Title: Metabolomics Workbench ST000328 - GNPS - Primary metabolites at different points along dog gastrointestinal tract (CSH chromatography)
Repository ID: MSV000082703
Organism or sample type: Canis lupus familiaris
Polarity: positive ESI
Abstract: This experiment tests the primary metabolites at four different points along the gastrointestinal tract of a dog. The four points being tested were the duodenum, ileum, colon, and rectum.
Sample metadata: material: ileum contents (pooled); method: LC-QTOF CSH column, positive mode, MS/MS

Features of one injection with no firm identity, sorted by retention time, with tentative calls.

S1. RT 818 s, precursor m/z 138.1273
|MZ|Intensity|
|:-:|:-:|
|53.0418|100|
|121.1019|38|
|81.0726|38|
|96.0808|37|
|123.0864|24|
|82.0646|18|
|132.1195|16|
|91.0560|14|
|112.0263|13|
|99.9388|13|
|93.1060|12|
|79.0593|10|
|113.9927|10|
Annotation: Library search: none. No confident formula. Precursor loses C3H6 to 96.0808, CH3NO to 93.1060, C4H8 to 82.0646. By mass alone: 96.0808 C6H10N+, 82.0646 C5H8N+.

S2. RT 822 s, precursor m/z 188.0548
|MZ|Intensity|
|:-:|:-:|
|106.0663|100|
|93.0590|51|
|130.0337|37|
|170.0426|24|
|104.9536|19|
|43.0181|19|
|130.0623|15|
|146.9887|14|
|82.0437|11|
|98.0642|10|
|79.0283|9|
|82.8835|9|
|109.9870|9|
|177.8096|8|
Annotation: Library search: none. No confident formula. Precursor loses H2O to 170.0426. By mass alone: 79.0283 C4H3N2+, 43.0181 C2H3O+.

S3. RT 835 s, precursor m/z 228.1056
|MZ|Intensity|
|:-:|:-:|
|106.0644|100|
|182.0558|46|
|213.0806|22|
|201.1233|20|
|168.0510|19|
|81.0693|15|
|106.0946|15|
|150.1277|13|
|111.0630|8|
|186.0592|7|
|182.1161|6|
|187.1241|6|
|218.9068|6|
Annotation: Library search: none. No confident formula. By mass alone: 150.1277 C10H16N+, 106.0644 C7H8N+, 81.0693 C6H9+.

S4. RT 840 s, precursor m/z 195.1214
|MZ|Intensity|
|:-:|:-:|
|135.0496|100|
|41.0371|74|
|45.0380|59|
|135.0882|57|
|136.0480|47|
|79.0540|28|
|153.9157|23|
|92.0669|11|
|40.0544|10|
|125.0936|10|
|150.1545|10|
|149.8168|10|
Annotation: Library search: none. No confident formula. Precursor loses C3H9N to 136.0480. By mass alone: 79.0540 C6H7+.
